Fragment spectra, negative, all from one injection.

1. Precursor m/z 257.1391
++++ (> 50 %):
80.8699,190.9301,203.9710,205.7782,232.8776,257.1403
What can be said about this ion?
Ion formula C13H21O5-; adduct and structure open. A better scan would help confirm this. Some main peaks are unassigned, so the spectrum may be mixed. The spectrum may be mixed. Eluted at 1288 s. CE 30.

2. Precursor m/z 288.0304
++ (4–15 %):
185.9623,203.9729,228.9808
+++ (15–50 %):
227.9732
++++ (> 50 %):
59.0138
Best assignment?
Formula candidates: C7H15NO7PS- 0.11. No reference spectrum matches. The spectrum may be mixed. Eluted at 1289 s. CE 30.

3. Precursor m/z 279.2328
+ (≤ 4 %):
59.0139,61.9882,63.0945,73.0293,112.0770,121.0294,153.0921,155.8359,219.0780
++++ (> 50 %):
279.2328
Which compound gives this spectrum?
Ion formula C18H31O2-; adduct and structure open. Eluted at 1289 s. CE 30.

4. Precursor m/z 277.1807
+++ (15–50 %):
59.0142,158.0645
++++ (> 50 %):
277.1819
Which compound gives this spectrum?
Ion formula probably C17H25O3-. A better scan would help confirm this. Eluted at 1289 s. CE 30.
Chance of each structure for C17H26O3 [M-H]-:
- Paradol, CCCCCCCC(=O)CCc1ccc(O)c(OC)c1, p=0.20
- none of these, p=0.80
Peaks:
- 59.0142 C2H3O2-
- 277.1819 precursor

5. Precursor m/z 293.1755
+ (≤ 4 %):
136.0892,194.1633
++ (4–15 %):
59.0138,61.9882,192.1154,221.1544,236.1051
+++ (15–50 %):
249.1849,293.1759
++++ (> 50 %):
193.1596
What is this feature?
Likely formula C17H26O4 ([M-H]-, ion C17H25O4-). Eluted at 1289 s. CE 30.
Peaks:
- 59.0138 C2H3O2-
- 192.1154 C12H16O2-•
- 193.1596 C13H21O-
- 221.1544 C14H21O2- loss of C3H4O2
- 293.1759 precursor

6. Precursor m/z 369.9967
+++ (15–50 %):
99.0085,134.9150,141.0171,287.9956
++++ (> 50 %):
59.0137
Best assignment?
Ion formula probably C13H6F6NO3S-. A better scan would help confirm this. The spectrum may be mixed. Eluted at 1289 s. CE 30.
Chance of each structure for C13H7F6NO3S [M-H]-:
- Batabulin, COc1ccc(NS(=O)(=O)c2c(F)c(F)c(F)c(F)c2F)cc1F, p=0.21
- none of these, p=0.79
Peaks:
- 59.0137 C2H3O2-
- 287.9956 C11H5F3NO3S- loss of C2HF3

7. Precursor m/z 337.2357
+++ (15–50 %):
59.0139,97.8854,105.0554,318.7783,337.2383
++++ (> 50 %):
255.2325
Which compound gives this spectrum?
Likely formula C17H34O2 ([M-H+HCOONa]-, ion C18H34NaO4-). This ion alone may not settle the call. Eluted at 1289 s. CE 30.
Peaks:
- 59.0139 C2H3O2-
- 105.0554 C4H9O3-
- 255.2325 C16H31O2- loss of C2H3NaO2
- 337.2383 precursor

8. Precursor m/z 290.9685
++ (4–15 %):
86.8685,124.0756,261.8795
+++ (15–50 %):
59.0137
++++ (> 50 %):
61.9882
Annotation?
Formula candidates: C9H2F3N2O4S- 0.98. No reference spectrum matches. Eluted at 1290 s. CE 30.

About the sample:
Source: Caenorhabditis elegans
Instrument: Thermo Orbitrap ID-X Tribrid
Sample: time: day 1 adult; genotype: wild type; material: whole worms (day 1 adults); medium: NGM plates with OP50, 51 mM NaCl; method: negative mode lipidomics, C18; sample source: C.Elegans tissue
Data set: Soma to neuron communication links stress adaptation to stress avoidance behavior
